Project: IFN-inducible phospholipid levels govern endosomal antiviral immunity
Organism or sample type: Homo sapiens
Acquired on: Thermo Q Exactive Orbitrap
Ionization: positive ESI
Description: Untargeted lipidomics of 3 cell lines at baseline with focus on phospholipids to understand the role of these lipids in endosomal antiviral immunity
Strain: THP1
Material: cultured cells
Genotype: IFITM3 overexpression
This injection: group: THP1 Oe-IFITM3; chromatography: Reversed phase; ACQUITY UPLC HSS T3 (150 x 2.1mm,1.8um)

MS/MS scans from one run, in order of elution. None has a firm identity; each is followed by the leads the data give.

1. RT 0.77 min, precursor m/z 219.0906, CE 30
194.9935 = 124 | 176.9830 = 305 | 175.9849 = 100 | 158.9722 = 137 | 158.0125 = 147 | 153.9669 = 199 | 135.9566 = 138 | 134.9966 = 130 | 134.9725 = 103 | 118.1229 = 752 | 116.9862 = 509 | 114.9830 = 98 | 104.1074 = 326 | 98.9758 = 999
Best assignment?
Fragments with one fitting formula: 118.1229 C6H16NO+, 104.1074 C5H14NO+. Commonly read as 104.1074 (choline), though other structures fit. The spectrum may be mixed.

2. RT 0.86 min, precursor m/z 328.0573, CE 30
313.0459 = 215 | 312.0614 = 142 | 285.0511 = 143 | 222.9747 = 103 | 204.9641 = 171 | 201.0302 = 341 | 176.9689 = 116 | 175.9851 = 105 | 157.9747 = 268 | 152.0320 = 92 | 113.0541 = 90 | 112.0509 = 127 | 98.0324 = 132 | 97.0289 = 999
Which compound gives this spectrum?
Fragments with one fitting formula: 112.0509 C4H6N3O+, 97.0289 C5H5O2+.

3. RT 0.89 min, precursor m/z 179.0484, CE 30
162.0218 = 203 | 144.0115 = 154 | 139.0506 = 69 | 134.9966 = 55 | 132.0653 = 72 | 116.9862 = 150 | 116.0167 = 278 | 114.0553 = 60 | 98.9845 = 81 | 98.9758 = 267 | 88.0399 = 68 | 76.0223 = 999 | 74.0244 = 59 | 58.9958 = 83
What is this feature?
Peaks explained: 162.0218 C5H8NO3S+, 144.0115 C5H6NO2S+, 132.0653 C5H10NO3+, 116.0167 C4H6NOS+, 76.0223 C2H6NS+, 58.9958 C2H3S+. [M+H]+ of C5H10N2O3S; probably Cys-gly, NC(CS)C(=O)NCC(=O)O or a near isomer. Estimated probability 0.87.
Ranked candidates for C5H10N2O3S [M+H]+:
- 0.87 Cys-gly, NC(CS)C(=O)NCC(=O)O
- 0.13 none of these

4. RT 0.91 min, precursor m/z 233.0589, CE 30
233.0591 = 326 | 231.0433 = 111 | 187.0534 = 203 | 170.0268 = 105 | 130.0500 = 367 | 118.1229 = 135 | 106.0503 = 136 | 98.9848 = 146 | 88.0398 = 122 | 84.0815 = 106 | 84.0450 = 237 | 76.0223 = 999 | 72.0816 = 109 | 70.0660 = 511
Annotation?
Ion formula probably C8H13N2O4S+. This spectrum alone may not be enough to confirm it. Estimated probability 0.83.
Ranked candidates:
- 0.30 gamma-Glutamylcysteine, NC(CCC(=O)NC(CS)C(=O)O)C(=O)O as [M+H-H2O]+
- 0.04 PyroGlu-Cys, O=C1CCC(C(=O)NC(CS)C(=O)O)N1 as [M+H]+
- 0.66 none of these

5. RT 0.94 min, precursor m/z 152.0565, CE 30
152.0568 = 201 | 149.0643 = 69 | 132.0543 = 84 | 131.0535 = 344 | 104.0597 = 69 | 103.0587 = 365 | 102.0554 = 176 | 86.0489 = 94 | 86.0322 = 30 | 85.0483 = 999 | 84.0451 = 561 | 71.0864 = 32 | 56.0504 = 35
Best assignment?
Ion formula probably C5H6N5O+. This spectrum alone may not be enough to confirm it. Some main peaks are unassigned, so the spectrum may be mixed.

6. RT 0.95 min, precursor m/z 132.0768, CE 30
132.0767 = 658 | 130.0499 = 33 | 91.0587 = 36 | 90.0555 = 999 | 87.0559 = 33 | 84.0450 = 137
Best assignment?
[M+H]+ of C4H9N3O2, probably Creatine, CN(CC(=O)O)C(=N)N. Class: Carboxylic acids and derivatives. Estimated probability 0.86.
Ranked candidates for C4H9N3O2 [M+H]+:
- 0.86 Creatine, CN(CC(=O)O)C(=N)N
- 0.14 none of these

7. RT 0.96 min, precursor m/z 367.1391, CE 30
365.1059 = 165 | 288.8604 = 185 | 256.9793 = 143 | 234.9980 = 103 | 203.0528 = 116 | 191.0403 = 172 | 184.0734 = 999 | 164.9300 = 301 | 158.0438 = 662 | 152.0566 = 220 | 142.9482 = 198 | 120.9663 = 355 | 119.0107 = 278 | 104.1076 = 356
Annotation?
Ion formula probably C10H29N2O8P2+. This ion alone may not settle the call.

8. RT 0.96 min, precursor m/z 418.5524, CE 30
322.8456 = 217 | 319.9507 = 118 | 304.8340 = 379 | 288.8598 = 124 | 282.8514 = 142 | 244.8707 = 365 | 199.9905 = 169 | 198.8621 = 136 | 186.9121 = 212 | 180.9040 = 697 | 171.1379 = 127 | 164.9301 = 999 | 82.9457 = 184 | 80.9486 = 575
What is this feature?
Reads as inorganic or metal-containing ion. Estimated probability 0.65.

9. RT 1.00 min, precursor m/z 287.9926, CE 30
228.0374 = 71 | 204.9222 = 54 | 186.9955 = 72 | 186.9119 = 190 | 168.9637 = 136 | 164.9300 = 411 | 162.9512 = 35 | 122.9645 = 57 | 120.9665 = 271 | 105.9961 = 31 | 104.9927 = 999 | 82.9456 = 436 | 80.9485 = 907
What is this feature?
Reads as inorganic or metal-containing ion. Estimated probability 0.65.

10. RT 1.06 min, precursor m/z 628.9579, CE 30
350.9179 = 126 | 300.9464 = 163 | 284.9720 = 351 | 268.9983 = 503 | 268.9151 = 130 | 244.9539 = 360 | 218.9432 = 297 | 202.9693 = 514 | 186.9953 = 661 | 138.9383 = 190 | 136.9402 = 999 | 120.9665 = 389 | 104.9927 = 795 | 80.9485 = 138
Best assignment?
Reads as inorganic or metal-containing ion. Estimated probability 0.65.

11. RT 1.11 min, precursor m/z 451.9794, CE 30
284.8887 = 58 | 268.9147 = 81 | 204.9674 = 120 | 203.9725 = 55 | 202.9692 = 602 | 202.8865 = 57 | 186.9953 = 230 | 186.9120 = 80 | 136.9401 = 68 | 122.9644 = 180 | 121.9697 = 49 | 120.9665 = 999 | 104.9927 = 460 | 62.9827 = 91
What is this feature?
Reads as inorganic or metal-containing ion. Estimated probability 0.65.

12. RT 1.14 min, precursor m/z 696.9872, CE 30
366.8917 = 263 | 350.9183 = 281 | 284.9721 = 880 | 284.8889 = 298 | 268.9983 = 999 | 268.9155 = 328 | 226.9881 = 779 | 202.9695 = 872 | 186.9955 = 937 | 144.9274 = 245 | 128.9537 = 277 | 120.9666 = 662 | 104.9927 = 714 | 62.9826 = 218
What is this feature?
Reads as inorganic or metal-containing ion. Estimated probability 0.65.

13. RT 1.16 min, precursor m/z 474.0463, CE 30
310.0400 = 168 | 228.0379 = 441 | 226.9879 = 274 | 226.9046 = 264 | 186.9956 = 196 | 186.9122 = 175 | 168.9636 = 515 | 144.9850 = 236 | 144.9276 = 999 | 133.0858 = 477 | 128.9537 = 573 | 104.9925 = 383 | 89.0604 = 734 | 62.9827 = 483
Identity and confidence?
Fragments with one fitting formula: 89.0604 C4H9O2+. Commonly read as 89.0604 (polyethylene glycol unit), though other structures fit.

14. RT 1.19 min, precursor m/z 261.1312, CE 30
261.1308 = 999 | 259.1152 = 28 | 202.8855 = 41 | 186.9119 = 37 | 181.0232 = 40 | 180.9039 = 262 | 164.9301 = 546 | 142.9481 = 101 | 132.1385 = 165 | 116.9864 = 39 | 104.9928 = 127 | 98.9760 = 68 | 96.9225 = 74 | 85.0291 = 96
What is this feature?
Unknown.

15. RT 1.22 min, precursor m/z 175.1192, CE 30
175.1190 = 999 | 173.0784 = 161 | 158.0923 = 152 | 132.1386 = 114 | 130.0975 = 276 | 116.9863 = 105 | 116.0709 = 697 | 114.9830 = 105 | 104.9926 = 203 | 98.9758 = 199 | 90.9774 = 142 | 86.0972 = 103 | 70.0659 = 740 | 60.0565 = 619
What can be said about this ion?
Fragments: 158.0923 C6H12N3O2+, 130.0975 C5H12N3O+, 116.0709 C5H10NO2+, 70.0659 C4H8N+. Tentatively Arginine, NC(N)=NCCCC(N)C(=O)O (C6H14N4O2, [M+H]+). Estimated probability 0.64.
Ranked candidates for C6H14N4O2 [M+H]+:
- 0.64 Arginine, NC(N)=NCCCC(N)C(=O)O
- 0.36 none of these
